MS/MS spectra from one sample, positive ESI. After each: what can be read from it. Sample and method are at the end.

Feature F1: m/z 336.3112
(319.2838,201) <C18H39O4+ (NH3 lost)>
(280.1911,178)
(181.0863,35)
(151.0967,646) <C6H15O4+>
(133.0860,311)
(121.1013,27)
(111.1170,33)
(109.1015,50) <C8H13+>
(107.0859,26)
(107.0706,67) <C4H11O3+>
(100.1123,33)
(97.1012,58) <C7H13+>
(97.0650,31)
(95.0855,69) <C7H11+>
(89.0599,999)
(85.1014,187) <C6H13+>
(83.0856,65) <C6H11+>
(81.0701,70) <C6H9+>
Annotation: Tentatively Triethylene Glycol Monododecyl Ether, CCCCCCCCCCCCOCCOCCOCCO or a related isomer (C18H38O4, [M+NH4]+). Likely class: Organooxygen compounds. RT 699 s.
Structure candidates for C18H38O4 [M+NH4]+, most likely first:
Triethylene Glycol Monododecyl Ether, CCCCCCCCCCCCOCCOCCOCCO 57%
something else 43%

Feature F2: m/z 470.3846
(470.3865,598) <C27H52NO5+ (precursor)>
(278.2115,772)
(228.1966,238) <C13H26NO2+>
(226.1805,390) <C13H24NO2+>
(212.2018,390) <C13H26NO+>
(211.1694,247) <C13H23O2+>
(210.1852,614) <C13H24NO+>
(193.1588,999) <C13H21O+>
(142.1591,715)
(121.1011,278) <C9H13+>
(109.1015,453) <C8H13+>
(109.0649,529) <C7H9O+>
(101.0599,206) <C5H9O2+>
(97.1012,279) <C7H13+>
(95.0857,559) <C7H11+>
(83.0858,319) <C6H11+>
(83.0493,480) <C5H7O+>
(81.0702,425) <C6H9+>
Annotation: Ion formula probably C27H52NO5+. This scan alone may not settle the call. RT 697 s.

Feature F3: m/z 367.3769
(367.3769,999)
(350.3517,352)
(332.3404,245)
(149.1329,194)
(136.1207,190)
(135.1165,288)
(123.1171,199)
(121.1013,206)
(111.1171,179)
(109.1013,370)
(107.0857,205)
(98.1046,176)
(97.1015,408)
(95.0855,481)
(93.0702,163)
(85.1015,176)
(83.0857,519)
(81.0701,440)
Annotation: A weak lead: FA 24:1 amide, C24H47NO, [M+H]+. What was isolated is the M+1 isotope of that ion. RT 698 s.

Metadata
Source given for the study: environmental samples
Instrument: Q Exactive
Extract: solid phase extraction (PPL), methanol
Material: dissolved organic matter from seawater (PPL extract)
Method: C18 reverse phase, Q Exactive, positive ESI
Dataset: Lab ETNP 2017 and 2018
